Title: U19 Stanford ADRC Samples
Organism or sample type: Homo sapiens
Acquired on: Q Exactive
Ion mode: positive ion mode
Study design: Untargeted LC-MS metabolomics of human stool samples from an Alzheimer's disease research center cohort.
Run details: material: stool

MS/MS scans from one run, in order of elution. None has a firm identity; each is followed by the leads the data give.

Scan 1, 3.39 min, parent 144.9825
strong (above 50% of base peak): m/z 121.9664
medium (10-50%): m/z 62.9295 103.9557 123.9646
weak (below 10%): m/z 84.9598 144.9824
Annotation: Likely inorganic or metal-containing ion.

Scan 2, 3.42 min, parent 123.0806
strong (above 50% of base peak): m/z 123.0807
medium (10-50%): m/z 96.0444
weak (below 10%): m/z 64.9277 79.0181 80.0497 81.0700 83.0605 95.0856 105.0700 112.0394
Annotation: Precursor loses H2O to 105.0700, CO to 95.0856, C2H2O to 81.0700. Ion C8H11O+, likely [M+H]+ of C8H10O; structure open.

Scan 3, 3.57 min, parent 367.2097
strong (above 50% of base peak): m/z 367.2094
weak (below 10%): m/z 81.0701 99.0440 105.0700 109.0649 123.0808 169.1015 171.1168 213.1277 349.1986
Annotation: Precursor loses H2O to 349.1986. Ion formula probably C18H32NaO6+.

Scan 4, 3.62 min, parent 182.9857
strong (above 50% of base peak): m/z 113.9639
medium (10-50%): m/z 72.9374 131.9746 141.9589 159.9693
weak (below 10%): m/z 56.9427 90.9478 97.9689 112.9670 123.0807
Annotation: Likely inorganic or metal-containing ion.

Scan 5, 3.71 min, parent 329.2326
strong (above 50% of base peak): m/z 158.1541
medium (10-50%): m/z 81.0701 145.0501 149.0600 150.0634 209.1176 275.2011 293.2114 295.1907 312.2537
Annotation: Precursor loses 2 H2O to 293.2114, 3 H2O to 275.2011. Ion formula probably C18H33O5+.

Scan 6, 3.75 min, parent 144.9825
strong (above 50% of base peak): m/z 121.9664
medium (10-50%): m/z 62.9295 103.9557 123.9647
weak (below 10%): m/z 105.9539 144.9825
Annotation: Likely inorganic or metal-containing ion.

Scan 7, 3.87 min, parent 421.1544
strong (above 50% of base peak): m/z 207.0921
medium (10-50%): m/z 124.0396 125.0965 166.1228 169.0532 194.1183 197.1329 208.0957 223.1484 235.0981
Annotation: [M+H]+ of C22H21ClN6O, probably Losartan Carboxaldehyde, CCCCc1nc(Cl)c(C=O)n1Cc1ccc(-c2ccccc2-c2nn[nH]n2)cc1.
Candidates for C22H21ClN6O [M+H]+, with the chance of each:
Losartan Carboxaldehyde, CCCCc1nc(Cl)c(C=O)n1Cc1ccc(-c2ccccc2-c2nn[nH]n2)cc1 0.90
something else 0.10

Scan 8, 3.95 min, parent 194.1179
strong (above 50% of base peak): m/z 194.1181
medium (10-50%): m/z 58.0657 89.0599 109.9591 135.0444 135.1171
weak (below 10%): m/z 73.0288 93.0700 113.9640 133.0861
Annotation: Precursor loses C3H9N to 135.0444. Ion formula probably C11H16NO2+.
Candidates, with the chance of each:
(3-carboxyphenyl)methyl-trimethylazanium, C[N+](C)(C)Cc1cccc(C(=O)O)c1 as [M]+ 0.30
(4-carboxyphenyl)methyl-trimethylazanium, C[N+](C)(C)Cc1ccc(C(=O)O)cc1 as [M]+ 0.17
1,3-Benzodioxolylbutanamine, CCC(N)Cc1ccc2c(c1)OCO2 as [M+H]+ 0.07
something else 0.46

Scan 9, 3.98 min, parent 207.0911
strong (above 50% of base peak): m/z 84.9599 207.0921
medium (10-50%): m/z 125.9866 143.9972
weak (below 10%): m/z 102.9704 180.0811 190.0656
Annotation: Ion formula probably C14H11N2+. Possibly formed in the source. Much of the strong signal is not assigned to this ion.

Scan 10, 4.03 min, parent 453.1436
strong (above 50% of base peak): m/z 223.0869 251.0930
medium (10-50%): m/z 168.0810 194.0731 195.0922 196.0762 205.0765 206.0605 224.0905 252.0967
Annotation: Tentatively CCCCc1nc(Cl)c(C(=O)O)n1Cc1ccc(-c2ccc(O)cc2-c2nn[nH]n2)cc1 or a related isomer (C22H21ClN6O3, [M+H]+). Class: Benzene and substituted derivatives.
Candidates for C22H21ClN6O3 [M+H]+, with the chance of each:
CCCCc1nc(Cl)c(C(=O)O)n1Cc1ccc(-c2ccccc2-c2nn[nH]n2)c(O)c1 (in silico) 0.09
CCCCc1nc(Cl)c(C(=O)O)n1Cc1ccc(-c2ccc(O)cc2-c2nn[nH]n2)cc1 0.08
CCCCc1nc(Cl)c(C(=O)O)n1Cc1ccc(-c2cc(O)ccc2-c2nn[nH]n2)cc1 (in silico) 0.04
something else 0.79

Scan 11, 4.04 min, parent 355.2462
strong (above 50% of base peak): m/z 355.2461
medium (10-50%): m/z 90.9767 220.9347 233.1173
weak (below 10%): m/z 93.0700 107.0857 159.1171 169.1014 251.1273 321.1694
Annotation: Composition C18H36NaO5+; not identified further. Another ion of the same compound would help confirm this.

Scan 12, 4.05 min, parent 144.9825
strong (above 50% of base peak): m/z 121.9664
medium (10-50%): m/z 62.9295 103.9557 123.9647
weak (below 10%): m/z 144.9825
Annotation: Likely inorganic or metal-containing ion.

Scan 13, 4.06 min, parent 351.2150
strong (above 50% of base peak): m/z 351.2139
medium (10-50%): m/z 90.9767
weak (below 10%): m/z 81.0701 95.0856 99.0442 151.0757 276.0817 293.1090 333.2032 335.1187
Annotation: Ion formula probably C18H32NaO5+. Another ion of the same compound would help confirm this.

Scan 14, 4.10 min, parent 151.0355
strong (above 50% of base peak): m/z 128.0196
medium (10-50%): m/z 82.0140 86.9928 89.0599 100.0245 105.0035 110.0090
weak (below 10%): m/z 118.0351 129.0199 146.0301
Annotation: Likely magnesium adduct ion: MgC5H7N2O2+.

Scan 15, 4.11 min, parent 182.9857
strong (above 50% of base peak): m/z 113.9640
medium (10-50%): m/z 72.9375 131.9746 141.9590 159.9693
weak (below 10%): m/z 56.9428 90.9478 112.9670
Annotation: Likely inorganic or metal-containing ion.

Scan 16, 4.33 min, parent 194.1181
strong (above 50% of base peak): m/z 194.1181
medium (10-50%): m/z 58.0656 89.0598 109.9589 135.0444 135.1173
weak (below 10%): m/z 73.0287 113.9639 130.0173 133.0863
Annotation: Precursor loses C3H9N to 135.0444. Ion formula probably C11H16NO2+.
Candidates, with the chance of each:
(3-carboxyphenyl)methyl-trimethylazanium, C[N+](C)(C)Cc1cccc(C(=O)O)c1 as [M]+ 0.30
(4-carboxyphenyl)methyl-trimethylazanium, C[N+](C)(C)Cc1ccc(C(=O)O)cc1 as [M]+ 0.17
1,3-Benzodioxolylbutanamine, CCC(N)Cc1ccc2c(c1)OCO2 as [M+H]+ 0.07
something else 0.46

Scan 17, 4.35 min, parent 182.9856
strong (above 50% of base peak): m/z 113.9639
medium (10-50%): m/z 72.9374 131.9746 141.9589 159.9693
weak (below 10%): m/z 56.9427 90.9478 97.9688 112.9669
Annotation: Likely inorganic or metal-containing ion.

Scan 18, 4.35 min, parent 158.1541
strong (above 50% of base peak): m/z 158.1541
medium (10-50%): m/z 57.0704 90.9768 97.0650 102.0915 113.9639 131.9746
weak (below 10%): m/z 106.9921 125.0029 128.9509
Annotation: Precursor loses C4H8 to 102.0915. Ion formula probably C9H20NO+. A better scan would help confirm this.

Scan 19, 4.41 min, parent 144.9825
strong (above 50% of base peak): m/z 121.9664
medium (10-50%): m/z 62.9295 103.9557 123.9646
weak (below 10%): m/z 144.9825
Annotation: Likely inorganic or metal-containing ion.

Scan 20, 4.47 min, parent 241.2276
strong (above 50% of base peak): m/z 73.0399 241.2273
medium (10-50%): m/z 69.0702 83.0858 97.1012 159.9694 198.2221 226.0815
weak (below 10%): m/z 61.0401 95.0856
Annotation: Precursor loses HNCO to 198.2221. Ion C14H29N2O+, likely [M+H]+ of C14H28N2O; structure open.
Candidates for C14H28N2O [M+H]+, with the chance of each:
5,5-dipentyl-1,3-diazinan-2-one, CCCCCC1(CCCCC)CNC(=O)NC1 0.08
4-undecylimidazolidin-2-one, CCCCCCCCCCCC1CNC(=O)N1 0.08
something else 0.84

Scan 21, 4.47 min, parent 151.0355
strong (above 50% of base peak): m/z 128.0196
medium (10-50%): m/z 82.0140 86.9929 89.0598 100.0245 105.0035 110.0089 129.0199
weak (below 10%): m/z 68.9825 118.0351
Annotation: Likely magnesium adduct ion: MgC5H7N2O2+.

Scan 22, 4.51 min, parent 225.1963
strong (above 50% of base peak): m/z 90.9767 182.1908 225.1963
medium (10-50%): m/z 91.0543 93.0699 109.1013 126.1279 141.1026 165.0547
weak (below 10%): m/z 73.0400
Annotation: Precursor loses HNCO to 182.1908. Ion formula probably C13H25N2O+. The call may need more than this one scan.

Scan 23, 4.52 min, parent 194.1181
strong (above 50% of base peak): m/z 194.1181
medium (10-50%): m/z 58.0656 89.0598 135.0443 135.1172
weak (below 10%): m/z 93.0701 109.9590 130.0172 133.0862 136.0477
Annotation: Precursor loses C3H9N to 135.0443. Ion formula probably C11H16NO2+.
Candidates, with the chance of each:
(3-carboxyphenyl)methyl-trimethylazanium, C[N+](C)(C)Cc1cccc(C(=O)O)c1 as [M]+ 0.30
(4-carboxyphenyl)methyl-trimethylazanium, C[N+](C)(C)Cc1ccc(C(=O)O)cc1 as [M]+ 0.17
1,3-Benzodioxolylbutanamine, CCC(N)Cc1ccc2c(c1)OCO2 as [M+H]+ 0.07
something else 0.46

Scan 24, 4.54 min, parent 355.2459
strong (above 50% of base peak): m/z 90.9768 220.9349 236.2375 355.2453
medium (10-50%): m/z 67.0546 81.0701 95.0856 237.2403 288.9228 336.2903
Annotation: Low-mass fragments fit 95.0856 C7H11+, 81.0701 C6H9+, 67.0546 C5H7+.

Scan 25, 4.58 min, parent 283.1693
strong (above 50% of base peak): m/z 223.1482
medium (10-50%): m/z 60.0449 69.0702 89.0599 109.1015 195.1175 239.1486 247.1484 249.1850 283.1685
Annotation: Precursor loses 2 H2O to 247.1484, C2H4O2 to 223.1482. Ion formula probably C19H23O2+.
Candidates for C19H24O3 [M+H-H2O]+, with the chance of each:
Testolactone, CC12CCC3C(CCC4=CC(=O)C=CC43C)C1CCC(=O)O2 0.10
C=CCCCCC(O)C=CCC#CC#CC=CCOC(C)=O 0.04
something else 0.86

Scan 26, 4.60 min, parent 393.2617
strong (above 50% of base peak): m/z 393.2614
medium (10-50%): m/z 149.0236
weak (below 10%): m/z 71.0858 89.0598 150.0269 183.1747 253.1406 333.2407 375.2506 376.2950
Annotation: Precursor loses H2O to 375.2506, C2H4O2 to 333.2407. Ion formula probably C21H38NaO5+.

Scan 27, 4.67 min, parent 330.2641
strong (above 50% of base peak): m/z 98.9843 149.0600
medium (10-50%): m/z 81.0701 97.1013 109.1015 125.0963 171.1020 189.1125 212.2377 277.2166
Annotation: Ion formula probably C18H36NO4+.

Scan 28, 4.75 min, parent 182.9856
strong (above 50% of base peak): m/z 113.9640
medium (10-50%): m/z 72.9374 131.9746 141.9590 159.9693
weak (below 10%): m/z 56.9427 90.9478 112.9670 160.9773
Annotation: Likely inorganic or metal-containing ion.

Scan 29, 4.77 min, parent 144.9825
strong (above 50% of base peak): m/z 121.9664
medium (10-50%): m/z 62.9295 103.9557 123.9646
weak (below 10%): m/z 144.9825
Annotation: Likely inorganic or metal-containing ion.

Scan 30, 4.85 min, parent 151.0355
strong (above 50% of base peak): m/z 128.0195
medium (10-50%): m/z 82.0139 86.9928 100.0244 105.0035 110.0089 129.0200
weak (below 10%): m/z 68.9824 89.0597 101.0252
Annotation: Likely magnesium adduct ion: MgC5H7N2O2+.

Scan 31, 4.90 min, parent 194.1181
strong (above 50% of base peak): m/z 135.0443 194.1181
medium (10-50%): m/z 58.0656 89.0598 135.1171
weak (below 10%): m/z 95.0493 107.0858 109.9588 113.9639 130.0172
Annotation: Precursor loses C3H9N to 135.0443. Ion formula probably C11H16NO2+.
Candidates, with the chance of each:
(3-carboxyphenyl)methyl-trimethylazanium, C[N+](C)(C)Cc1cccc(C(=O)O)c1 as [M]+ 0.30
(4-carboxyphenyl)methyl-trimethylazanium, C[N+](C)(C)Cc1ccc(C(=O)O)cc1 as [M]+ 0.17
1,3-Benzodioxolylbutanamine, CCC(N)Cc1ccc2c(c1)OCO2 as [M+H]+ 0.07
something else 0.46

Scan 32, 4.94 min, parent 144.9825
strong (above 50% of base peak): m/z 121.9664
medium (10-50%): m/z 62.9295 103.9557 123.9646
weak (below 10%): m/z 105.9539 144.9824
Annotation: Likely inorganic or metal-containing ion.

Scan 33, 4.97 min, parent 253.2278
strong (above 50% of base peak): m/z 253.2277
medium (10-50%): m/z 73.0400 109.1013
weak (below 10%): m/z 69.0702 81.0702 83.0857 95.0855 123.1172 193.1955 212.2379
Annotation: Ion formula probably C15H29N2O+.

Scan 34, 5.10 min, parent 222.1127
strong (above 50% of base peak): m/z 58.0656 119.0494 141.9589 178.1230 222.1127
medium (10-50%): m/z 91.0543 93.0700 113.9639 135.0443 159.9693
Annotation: Precursor loses CO2 to 178.1230, C5H7NO3 to 93.0700. Ion formula probably C12H16NO3+.
